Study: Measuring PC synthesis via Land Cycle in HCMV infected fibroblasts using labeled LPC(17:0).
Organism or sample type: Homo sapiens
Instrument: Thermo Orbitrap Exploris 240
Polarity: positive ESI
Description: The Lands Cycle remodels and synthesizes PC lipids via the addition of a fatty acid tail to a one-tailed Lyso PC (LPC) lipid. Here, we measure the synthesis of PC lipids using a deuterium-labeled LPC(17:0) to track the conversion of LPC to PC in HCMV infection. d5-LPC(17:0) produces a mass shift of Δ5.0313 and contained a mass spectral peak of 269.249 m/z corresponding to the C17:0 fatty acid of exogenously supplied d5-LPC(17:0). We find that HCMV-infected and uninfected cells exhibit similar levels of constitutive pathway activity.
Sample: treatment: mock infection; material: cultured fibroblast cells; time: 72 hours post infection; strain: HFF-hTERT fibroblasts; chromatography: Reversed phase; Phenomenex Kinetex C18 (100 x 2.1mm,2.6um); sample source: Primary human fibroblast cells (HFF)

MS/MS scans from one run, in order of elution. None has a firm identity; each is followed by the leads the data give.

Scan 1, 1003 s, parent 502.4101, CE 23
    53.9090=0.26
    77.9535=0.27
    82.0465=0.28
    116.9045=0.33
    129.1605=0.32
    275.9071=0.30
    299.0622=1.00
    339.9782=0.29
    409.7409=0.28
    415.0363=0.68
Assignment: Reads as siloxane background ion. A better scan would help confirm this. The spectrum may be mixed.

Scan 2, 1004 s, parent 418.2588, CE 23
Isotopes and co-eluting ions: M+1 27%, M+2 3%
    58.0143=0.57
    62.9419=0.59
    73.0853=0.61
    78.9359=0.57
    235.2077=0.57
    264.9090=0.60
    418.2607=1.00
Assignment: Tentative composition C24H36NO5+. Another ion of the same compound would help confirm this.

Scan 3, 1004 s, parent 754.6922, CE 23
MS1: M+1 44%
    102.1277=1.00
    131.1191=0.16
    187.8633=0.16
    476.7099=0.18
    488.5209=0.15
    537.4888=0.21 (C34H65O4+)
    541.6292=0.17
Assignment: Tentative composition C46H92NO6+.

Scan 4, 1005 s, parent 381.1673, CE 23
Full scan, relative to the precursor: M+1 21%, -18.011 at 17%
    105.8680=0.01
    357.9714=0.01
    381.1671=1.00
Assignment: Tentative composition C21H26NaO5+. Another ion of the same compound would help confirm this.

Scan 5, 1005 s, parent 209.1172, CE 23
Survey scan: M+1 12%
    135.0803=0.86 (C9H11O+ loss of C3H6O2)
    149.0234=0.02
    209.1171=1.00 (C12H17O3+ precursor)
Assignment: Ion C12H17O3+, likely [M+H]+ of C12H16O3; structure open.

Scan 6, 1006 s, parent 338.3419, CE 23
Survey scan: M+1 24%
    57.0700=0.01 (C4H9+)
    83.0854=0.02 (C6H11+)
    97.1012=0.02 (C7H13+)
    114.0912=0.02 (C6H12NO+)
    123.1171=0.01 (C9H15+)
    156.1383=0.02 (C9H18NO+)
    161.0583=0.01
    212.2002=0.01 (C13H26NO+)
    256.2635=0.02 (C16H34NO+ loss of C6H10)
    277.7345=0.01
    289.9182=0.01
    303.3045=0.06 (C22H39+ loss of H2O + NH3)
    321.3151=0.11 (C22H41O+ loss of NH3)
    338.3418=1.00 (C22H44NO+ precursor)
Assignment: A weak lead: FA 22:1 amide, C22H43NO, [M+H]+.

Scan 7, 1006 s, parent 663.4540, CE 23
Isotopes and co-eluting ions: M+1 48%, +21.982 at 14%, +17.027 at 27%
    115.0317=0.03
    144.0462=0.03
    163.1145=0.03
    202.0658=0.03
    202.0890=0.05
    243.0197=0.03
    307.8078=0.03
    380.3510=0.11
    381.3565=0.07
    495.2661=0.20 (C30H40O4P+)
    551.3278=0.83 (C34H48O4P+)
    607.3905=1.00 (C38H56O4P+ loss of C4H8)
    608.3984=0.03
    663.4523=0.36 (C42H64O4P+ precursor)
Assignment: [M+H]+ of C42H63O4P, probably Tris(2,4-di-tert-butylphenyl)phosphate, CC(C)(C)c1ccc(OP(=O)(Oc2ccc(C(C)(C)C)cc2C(C)(C)C)Oc2ccc(C(C)(C)C)cc2C(C)(C)C)c(C(C)(C)C)c1.
Ranked candidates for C42H63O4P [M+H]+: 78% Tris(2,4-di-tert-butylphenyl)phosphate, CC(C)(C)c1ccc(OP(=O)(Oc2ccc(C(C)(C)C)cc2C(C)(C)C)Oc2ccc(C(C)(C)C)cc2C(C)(C)C)c(C(C)(C)C)c1 | 22% other

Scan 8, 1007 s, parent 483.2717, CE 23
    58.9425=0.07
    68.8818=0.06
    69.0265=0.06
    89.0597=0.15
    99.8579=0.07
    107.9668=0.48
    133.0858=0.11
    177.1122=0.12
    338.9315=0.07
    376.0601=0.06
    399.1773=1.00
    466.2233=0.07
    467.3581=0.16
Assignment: No formula scored well. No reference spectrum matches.

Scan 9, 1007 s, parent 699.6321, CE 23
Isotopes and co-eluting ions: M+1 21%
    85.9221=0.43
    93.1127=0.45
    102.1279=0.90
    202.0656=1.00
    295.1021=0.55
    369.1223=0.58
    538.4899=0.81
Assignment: The ion is C42H84NO6+. The selected precursor is its M+1 isotope peak.

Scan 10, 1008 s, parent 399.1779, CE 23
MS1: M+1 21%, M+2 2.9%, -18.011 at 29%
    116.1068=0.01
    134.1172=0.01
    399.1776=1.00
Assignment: Tentative composition C21H28NaO6+. Another ion of the same compound would help confirm this.

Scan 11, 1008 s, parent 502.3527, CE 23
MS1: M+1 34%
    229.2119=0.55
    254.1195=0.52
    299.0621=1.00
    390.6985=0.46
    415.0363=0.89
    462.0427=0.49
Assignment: Reads as siloxane background ion. A better scan would help confirm this.

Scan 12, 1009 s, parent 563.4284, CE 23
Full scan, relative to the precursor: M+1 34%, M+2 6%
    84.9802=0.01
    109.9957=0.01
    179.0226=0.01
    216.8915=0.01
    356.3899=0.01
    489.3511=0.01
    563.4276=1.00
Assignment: Tentative composition C32H60NaO6+. A better scan would help confirm this.

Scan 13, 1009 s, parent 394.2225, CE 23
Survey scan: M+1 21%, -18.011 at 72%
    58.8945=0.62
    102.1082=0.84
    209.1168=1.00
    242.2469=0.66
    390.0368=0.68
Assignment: Tentative composition C21H32NO6+. A better scan would help confirm this.

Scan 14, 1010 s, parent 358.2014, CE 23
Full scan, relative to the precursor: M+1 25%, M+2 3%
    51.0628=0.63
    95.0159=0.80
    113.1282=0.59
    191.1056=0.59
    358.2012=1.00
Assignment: Tentative composition C21H28NO4+.

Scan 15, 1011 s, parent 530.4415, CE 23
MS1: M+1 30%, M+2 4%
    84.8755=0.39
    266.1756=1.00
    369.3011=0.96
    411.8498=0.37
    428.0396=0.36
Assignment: Tentative composition C30H60NO6+.

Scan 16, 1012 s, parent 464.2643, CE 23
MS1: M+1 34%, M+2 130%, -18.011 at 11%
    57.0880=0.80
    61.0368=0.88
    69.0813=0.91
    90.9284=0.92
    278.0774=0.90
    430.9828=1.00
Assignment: Tentative composition C25H38NO7+. Another ion of the same compound would help confirm this. Much of the strong signal is not assigned to this ion.

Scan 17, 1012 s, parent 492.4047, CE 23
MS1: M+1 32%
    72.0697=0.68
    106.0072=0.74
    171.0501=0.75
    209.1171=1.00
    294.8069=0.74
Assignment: Tentative composition C30H54NO4+. A better scan would help confirm this. Much of the strong signal is not assigned to this ion.

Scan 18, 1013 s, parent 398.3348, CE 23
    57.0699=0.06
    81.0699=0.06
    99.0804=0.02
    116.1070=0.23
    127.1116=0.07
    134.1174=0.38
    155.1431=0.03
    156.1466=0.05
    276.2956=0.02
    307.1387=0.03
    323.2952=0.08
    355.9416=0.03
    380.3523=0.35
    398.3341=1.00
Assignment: The ion is C24H45O4+. The selected precursor is its M+1 isotope peak. The spectrum may be mixed.

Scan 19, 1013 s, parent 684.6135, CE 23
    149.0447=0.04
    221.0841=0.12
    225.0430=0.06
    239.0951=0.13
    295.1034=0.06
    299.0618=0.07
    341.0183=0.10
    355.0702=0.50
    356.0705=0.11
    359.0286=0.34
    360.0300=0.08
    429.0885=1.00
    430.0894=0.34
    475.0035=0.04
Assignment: Reads as siloxane background ion. The spectrum may be mixed.

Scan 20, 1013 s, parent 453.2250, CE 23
    57.0698=0.05 (C4H9+)
    71.0858=0.03 (C5H11+)
    81.0698=0.06 (C6H9+)
    95.0856=0.04 (C7H11+)
    137.1026=0.02
    155.1430=0.04 (C10H19O+)
    183.1742=0.06 (C12H23O+)
    397.8937=0.03
    425.8941=0.03
    453.2243=1.00 (C25H34NaO6+ precursor)
Assignment: Tentative composition C25H34NaO6+. A better scan would help confirm this. The spectrum may be mixed.

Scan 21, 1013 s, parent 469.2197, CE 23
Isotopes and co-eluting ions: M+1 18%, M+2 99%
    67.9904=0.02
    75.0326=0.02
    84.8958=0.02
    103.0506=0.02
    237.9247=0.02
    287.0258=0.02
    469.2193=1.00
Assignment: Tentative composition C25H34NaO7+. A better scan would help confirm this.

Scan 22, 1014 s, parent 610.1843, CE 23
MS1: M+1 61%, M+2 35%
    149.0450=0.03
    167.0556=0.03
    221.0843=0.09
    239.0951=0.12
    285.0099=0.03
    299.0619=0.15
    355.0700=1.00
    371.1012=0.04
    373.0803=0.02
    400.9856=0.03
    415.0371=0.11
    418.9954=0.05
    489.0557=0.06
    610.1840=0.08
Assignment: Reads as siloxane background ion.

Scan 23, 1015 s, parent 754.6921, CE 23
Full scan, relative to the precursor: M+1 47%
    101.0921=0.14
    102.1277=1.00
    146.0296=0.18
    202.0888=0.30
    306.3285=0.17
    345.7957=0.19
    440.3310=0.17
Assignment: Tentative composition C46H92NO6+.

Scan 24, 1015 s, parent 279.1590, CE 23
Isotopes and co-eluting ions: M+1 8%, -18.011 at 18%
    130.9270=0.11
    149.0233=1.00 (C8H5O3+)
    167.0341=0.25 (C8H7O4+)
    200.8886=0.15
Assignment: Ion C16H23O4+, likely [M+H]+ of C16H22O4; structure open.
Ranked candidates for C16H22O4 [M+H]+: 30% Diisobutyl phthalate, CC(C)COC(=O)c1ccccc1C(=O)OCC(C)C | 5% Dibutyl phthalate, CCCCOC(=O)c1ccccc1C(=O)OCCCC | 5% Octyl hydrogen phthalate, CCCCCCCCOC(=O)c1ccccc1C(=O)O | 60% other

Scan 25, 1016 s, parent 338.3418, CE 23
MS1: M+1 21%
    57.0698=0.02 (C4H9+)
    83.0856=0.01 (C6H11+)
    88.9333=0.01
    97.1011=0.02 (C7H13+)
    111.1168=0.01 (C8H15+)
    114.0914=0.01 (C6H12NO+)
    128.1068=0.01 (C7H14NO+)
    135.1172=0.01 (C10H15+)
    240.2323=0.01 (C15H30NO+ loss of C7H14)
    285.7863=0.01
    303.3045=0.08 (C22H39+ loss of H2O + NH3)
    321.3152=0.11 (C22H41O+ loss of NH3)
    334.3273=0.01
    338.3416=1.00 (C22H44NO+ precursor)
Assignment: A weak lead: FA 22:1 amide, C22H43NO, [M+H]+.

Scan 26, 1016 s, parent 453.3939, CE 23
    57.0700=0.05 (C4H9+)
    85.1013=0.03 (C6H13+)
    93.9720=0.02
    95.0856=0.04 (C7H11+)
    109.1013=0.03 (C8H13+)
    155.1431=0.05 (C10H19O+)
    161.9800=0.02
    192.2377=0.03
    202.0657=0.04
    295.1566=0.02
    414.0375=0.02
    453.3938=1.00 (C28H53O4+ precursor)
Assignment: Tentative composition C28H53O4+. The spectrum may be mixed.
Ranked candidates for C28H52O4 [M+H]+: 20% [1-(decanoyloxymethyl)cyclohexyl]methyl decanoate, CCCCCCCCCC(=O)OCC1(COC(=O)CCCCCCCCC)CCCCC1 | 3% (3-decanoyloxy-2,2,4,4-tetramethylcyclobutyl) decanoate, CCCCCCCCCC(=O)OC1C(C)(C)C(OC(=O)CCCCCCCCC)C1(C)C | 77% other

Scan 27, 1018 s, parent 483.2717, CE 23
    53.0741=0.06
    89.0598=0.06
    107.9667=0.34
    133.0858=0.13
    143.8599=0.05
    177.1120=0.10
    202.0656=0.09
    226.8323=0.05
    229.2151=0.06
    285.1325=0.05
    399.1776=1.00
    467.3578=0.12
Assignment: No formula scored well. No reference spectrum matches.

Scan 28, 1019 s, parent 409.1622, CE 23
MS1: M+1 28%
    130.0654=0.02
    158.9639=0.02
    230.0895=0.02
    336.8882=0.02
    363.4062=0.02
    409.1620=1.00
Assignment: Tentative composition C22H26NaO6+. Another ion of the same compound would help confirm this.

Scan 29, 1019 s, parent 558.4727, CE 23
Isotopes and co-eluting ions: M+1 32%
    69.9175=0.16
    85.8814=0.16
    89.0597=0.34
    128.9219=0.15
    133.0860=0.31
    136.1514=0.17
    206.0442=0.17
    369.2985=0.80
    380.3519=0.16 (C24H46NO2+)
    397.3304=1.00 (C24H45O4+)
Assignment: Tentative composition C32H64NO6+.
